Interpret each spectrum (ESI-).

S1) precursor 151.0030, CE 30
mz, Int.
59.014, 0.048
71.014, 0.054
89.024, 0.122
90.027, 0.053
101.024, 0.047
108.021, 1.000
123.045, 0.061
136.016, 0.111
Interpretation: Best ion formula, uncertain: C7H3O4-. Some main peaks are unassigned, so the spectrum may be mixed. RT 51 s.

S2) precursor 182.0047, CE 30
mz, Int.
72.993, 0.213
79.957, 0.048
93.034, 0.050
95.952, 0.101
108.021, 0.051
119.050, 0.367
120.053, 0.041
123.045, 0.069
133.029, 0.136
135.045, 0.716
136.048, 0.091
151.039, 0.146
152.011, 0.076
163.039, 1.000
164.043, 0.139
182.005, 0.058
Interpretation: Not annotated. The spectrum may be mixed. RT 51 s.

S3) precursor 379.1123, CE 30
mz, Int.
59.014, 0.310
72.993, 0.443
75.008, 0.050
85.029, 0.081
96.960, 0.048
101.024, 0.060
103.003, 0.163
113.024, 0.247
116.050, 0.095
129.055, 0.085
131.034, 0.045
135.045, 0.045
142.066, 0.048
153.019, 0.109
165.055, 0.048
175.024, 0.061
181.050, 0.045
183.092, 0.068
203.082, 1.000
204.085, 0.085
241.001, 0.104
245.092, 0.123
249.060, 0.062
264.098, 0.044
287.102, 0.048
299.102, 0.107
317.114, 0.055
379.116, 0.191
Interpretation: Tentative formulas, best first: C17H19N2O8-, score 0.33. Neutral losses: C6H8O6 to 203.082. By mass alone: 129.055 C6H9O3-, 116.050 C8H6N-, 113.024 C5H5O3-, 103.003 C3H3O4-, 101.024 C4H5O3-, 85.029 C4H5O2-, 75.008 C2H3O3-, 72.993 C2HO3-, 59.014 C2H3O2-. Often a marker: 113.024 (hexuronic acid or hexose fragment); isomers are possible. RT 49 s.

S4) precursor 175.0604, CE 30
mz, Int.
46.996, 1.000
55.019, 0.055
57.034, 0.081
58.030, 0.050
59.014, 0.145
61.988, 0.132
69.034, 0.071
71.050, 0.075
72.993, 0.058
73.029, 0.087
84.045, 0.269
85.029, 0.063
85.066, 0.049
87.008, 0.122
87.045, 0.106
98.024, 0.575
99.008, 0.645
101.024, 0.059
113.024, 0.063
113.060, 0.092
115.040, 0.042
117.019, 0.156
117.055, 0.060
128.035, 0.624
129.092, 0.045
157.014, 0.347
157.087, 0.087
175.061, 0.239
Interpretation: Ion formula C7H11O5-; adduct and structure open. Some main peaks are unassigned, so the spectrum may be mixed. RT 48 s.

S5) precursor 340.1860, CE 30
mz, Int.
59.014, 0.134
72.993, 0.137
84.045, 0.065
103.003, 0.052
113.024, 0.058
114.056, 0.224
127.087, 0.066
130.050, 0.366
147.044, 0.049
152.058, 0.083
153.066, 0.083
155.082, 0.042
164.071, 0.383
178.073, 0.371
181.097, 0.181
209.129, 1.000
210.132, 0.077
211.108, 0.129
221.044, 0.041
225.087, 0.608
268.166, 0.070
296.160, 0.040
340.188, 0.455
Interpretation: Tentative formulas, best first: C16H26N3O5-, score 0.75. The first would be C16H27N3O5 as [M-H]-. If C16H26N3O5-: fragment formulas: 296.160 C14H22N3O4-, 268.166 C13H22N3O3-, 225.087 C10H13N2O4-, 211.108 C10H15N2O3-, 209.129 C11H17N2O2-, 181.097 C9H13N2O2-, 164.071 C9H10NO2-, 155.082 C7H11N2O2-, 153.066 C7H9N2O2-, 147.044 C9H7O2-, 130.050 C5H8NO3-, 127.087 C6H11N2O-, 114.056 C5H8NO2-, 113.024 C5H5O3-, 103.003 C3H3O4-, 84.045 C4H6NO-, 72.993 C2HO3-, 59.014 C2H3O2-. The spectrum may be mixed. RT 38 s.

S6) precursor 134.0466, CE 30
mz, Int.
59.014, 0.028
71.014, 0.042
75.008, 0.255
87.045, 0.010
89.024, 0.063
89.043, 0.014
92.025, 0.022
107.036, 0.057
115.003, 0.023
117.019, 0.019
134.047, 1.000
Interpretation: Ion formula C5H4N5-; adduct and structure open. RT 35 s.

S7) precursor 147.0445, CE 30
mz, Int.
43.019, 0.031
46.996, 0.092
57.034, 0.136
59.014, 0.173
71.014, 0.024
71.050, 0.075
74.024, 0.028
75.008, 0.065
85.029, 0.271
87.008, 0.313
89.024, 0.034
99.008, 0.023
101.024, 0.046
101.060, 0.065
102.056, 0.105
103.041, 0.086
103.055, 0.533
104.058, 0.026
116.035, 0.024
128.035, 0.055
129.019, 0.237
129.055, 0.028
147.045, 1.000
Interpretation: Ion formula C9H7O2-; adduct and structure open. The spectrum may be mixed. RT 38 s.

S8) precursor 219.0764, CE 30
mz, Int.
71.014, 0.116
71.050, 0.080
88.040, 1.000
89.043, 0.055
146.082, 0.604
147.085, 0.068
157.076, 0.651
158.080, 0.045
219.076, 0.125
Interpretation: By mass alone: 157.076 C10H9N2-, 88.040 C3H6NO2-, 71.050 C4H7O-, 71.014 C3H3O2-. RT 37 s.

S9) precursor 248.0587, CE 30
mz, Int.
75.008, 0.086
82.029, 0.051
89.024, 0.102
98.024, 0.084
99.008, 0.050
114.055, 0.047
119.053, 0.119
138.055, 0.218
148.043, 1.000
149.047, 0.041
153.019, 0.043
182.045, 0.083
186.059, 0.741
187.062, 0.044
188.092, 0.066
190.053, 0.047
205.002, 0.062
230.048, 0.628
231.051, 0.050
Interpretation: [M-H]- of C9H15NO5S, probably N-succinyl methionine, CSCCC(NC(=O)CCC(=O)O)C(=O)O. Class: Carboxylic acids and derivatives. Estimated probability 0.72. RT 50 s.
Structure candidates for C9H15NO5S [M-H]-, most likely first: N-succinyl methionine, CSCCC(NC(=O)CCC(=O)O)C(=O)O: 0.72; not listed: 0.28
Fragment ions: 230.048 = C9H12NO4S-; 190.053 = C7H12NO3S- (*CC(=O)NC(CCSC)C(=O)O); 188.092 = C8H14NO4-; 186.059 = C8H12NO2S-; 182.045 = C8H8NO4-; 153.019 = C7H5O4-; 148.043 = C5H10NO2S- (*NC(CCSC)C(=O)O); 138.055 = C7H8NO2-; 119.053 = C5H11OS-; 114.055 = C5H8NO2-; 99.008 = C4H3O3- (*C(=O)CCC(=O)O); 98.024 = C4H4NO2-; 89.024 = C3H5O3-; 82.029 = C4H4NO-; 75.008 = C2H3O3-

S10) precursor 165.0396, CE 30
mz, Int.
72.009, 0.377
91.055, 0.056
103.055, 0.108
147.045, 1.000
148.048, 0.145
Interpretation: Ion formula C5H9O6-; adduct and structure open. Another ion of the same compound would help confirm this. Some main peaks are unassigned, so the spectrum may be mixed. The spectrum may be mixed. RT 37 s.

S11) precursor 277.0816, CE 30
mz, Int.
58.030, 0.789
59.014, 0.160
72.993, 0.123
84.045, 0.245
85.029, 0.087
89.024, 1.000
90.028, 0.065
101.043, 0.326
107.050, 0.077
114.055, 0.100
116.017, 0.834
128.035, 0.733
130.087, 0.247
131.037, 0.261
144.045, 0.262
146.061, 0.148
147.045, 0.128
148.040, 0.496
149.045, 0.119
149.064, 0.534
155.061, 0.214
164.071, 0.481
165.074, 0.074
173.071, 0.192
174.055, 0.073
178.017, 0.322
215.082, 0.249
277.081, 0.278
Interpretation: Likely formula C13H14N2O5 ([M-H]-, ion C13H13N2O5-). This scan alone may not settle the call. Estimated probability 0.79. RT 39 s.
Fragment ions: 277.081 = C13H13N2O5- (precursor); 215.082 = C12H11N2O2-; 174.055 = C10H8NO2-; 173.071 = C10H9N2O-; 164.071 = C9H10NO2-; 155.061 = C10H7N2-; 148.040 = C8H6NO2-; 147.045 = C9H7O2-; 146.061 = C9H8NO-; 144.045 = C9H6NO-; 131.037 = C8H5NO-•; 128.035 = C5H6NO3-; 114.055 = C5H8NO2-; 107.050 = C7H7O-; 89.024 = C3H5O3-; 85.029 = C4H5O2-; 84.045 = C4H6NO-; 72.993 = C2HO3-; 59.014 = C2H3O2-; 58.030 = C2H4NO-

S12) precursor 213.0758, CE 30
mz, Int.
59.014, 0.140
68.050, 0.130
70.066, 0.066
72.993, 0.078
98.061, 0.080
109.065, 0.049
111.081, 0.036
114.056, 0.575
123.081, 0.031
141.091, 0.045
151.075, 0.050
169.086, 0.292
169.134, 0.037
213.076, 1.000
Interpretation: Likely formula C10H14O5 ([M-H]-, ion C10H13O5-). The spectrum may be mixed. RT 36 s.

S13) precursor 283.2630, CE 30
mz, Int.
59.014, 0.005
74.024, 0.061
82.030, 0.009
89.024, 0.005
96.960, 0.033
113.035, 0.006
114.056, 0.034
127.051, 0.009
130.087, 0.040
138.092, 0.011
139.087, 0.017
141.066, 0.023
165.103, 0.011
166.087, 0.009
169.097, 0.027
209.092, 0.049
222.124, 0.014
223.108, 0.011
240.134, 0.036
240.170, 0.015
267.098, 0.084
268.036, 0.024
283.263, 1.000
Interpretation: Likely formula C18H36O2 ([M-H]-, ion C18H35O2-). RT 44 s.

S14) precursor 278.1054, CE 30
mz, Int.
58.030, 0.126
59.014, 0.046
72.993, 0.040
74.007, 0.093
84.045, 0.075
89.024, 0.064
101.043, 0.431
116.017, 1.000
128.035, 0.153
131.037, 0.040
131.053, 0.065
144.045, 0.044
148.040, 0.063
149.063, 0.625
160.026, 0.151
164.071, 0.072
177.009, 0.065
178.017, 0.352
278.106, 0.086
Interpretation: Likely formula C11H21NO5S ([M-H]-, ion C11H20NO5S-). Class: Carboxylic acids and derivatives. Estimated probability 0.78. RT 41 s.
Fragment ions: 278.106 = C11H20NO5S- (precursor); 178.017 = C5H8NO4S-; 164.071 = C9H10NO2-; 149.063 = C6H13O2S-; 148.040 = C8H6NO2-; 144.045 = C9H6NO-; 131.053 = C6H11OS-; 128.035 = C5H6NO3-; 116.017 = C4H6NOS-; 101.043 = C5H9S-; 89.024 = C3H5O3-; 84.045 = C4H6NO-; 74.007 = C2H4NS-; 72.993 = C2HO3-; 59.014 = C2H3O2-; 58.030 = C2H4NO-

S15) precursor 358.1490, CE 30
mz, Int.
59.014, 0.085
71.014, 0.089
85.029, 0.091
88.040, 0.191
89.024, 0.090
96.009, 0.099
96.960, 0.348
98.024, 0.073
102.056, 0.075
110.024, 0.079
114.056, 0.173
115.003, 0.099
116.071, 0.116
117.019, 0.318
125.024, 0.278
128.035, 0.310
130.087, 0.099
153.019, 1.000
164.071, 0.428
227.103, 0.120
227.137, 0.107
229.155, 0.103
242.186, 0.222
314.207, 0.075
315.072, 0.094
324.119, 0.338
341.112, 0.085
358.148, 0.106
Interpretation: By mass alone: 130.087 C6H12NO2-, 128.035 C5H6NO3-, 125.024 C6H5O3-, 117.019 C4H5O4-, 116.071 C5H10NO2-, 115.003 C4H3O4-, 114.056 C5H8NO2-, 110.024 C5H4NO2-, 102.056 C4H8NO2-, 98.024 C4H4NO2-, 96.009 C4H2NO2-, 89.024 C3H5O3-, 88.040 C3H6NO2-, 85.029 C4H5O2-, 71.014 C3H3O2-, 59.014 C2H3O2-. RT 40 s.

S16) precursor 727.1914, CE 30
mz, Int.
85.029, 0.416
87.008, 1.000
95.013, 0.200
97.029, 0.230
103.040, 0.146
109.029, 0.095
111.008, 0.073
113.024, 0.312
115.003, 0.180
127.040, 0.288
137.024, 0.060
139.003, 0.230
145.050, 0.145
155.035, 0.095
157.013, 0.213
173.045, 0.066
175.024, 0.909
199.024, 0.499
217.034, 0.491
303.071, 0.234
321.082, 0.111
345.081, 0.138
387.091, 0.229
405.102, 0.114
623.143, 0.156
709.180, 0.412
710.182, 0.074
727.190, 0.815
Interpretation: Likely formula C28H40O22 ([M-H]-, ion C28H39O22-). Estimated probability 0.74. RT 39 s.
Fragment ions: 727.190 = C28H39O22- (precursor); 709.180 = C28H37O21-; 623.143 = C24H31O19-; 405.102 = C16H21O12-; 387.091 = C16H19O11-; 345.081 = C14H17O10-; 321.082 = C12H17O10-; 303.071 = C12H15O9-; 217.034 = C8H9O7-; 199.024 = C8H7O6-; 175.024 = C6H7O6-; 173.045 = C7H9O5-; 157.013 = C6H5O5-; 155.035 = C7H7O4-; 145.050 = C6H9O4-; 137.024 = C7H5O3-; 127.040 = C6H7O3-; 115.003 = C4H3O4-; 113.024 = C5H5O3-; 111.008 = C5H3O3-; 109.029 = C6H5O2-; 103.040 = C4H7O3-; 97.029 = C5H5O2-; 95.013 = C5H3O2-; 87.008 = C3H3O3-; 85.029 = C4H5O2-

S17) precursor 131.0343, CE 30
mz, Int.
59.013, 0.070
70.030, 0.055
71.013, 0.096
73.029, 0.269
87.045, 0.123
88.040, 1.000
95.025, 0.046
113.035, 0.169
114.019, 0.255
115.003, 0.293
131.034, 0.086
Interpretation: Ion formula C5H7O4-; adduct and structure open. RT 33 s.

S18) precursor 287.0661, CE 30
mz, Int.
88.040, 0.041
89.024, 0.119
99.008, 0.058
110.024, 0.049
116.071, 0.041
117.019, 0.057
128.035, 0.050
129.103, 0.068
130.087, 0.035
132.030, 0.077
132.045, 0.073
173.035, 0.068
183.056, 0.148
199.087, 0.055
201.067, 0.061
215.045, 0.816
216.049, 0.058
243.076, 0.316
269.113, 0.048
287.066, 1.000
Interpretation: Likely formula C14H12N2O5 ([M-H]-, ion C14H11N2O5-). Estimated probability 0.87. RT 46 s.
Fragment ions: 287.066 = C14H11N2O5- (precursor); 243.076 = C13H11N2O3-; 215.045 = C11H7N2O3-; 201.067 = C11H9N2O2-; 199.087 = C12H11N2O-; 183.056 = C11H7N2O-; 173.035 = C9H5N2O2-; 132.045 = C8H6NO-; 132.030 = C4H6NO4-; 128.035 = C5H6NO3-; 117.019 = C4H5O4-; 110.024 = C5H4NO2-; 99.008 = C4H3O3-; 89.024 = C3H5O3-

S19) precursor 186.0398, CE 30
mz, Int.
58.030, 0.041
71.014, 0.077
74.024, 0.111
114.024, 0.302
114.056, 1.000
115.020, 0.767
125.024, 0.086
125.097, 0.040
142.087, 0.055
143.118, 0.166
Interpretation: By mass alone: 125.024 C6H5O3-, 114.056 C5H8NO2-, 74.024 C2H4NO2-, 71.014 C3H3O2-. RT 33 s.

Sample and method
Source: Medicago sativa (alfalfa silage)
Acquired on: Thermo Orbitrap Exploris 120
This injection: method: negative mode; treatment: Lactiplantibacillus plantarum BX62 inoculation; material: alfalfa silage; factor: BX62 inoculation; chromatography: Reversed phase; Phenomenex Kinetex HILIC (50 x 2.1 mm, 2.6 μm); sample source: BX62 Silage
Project: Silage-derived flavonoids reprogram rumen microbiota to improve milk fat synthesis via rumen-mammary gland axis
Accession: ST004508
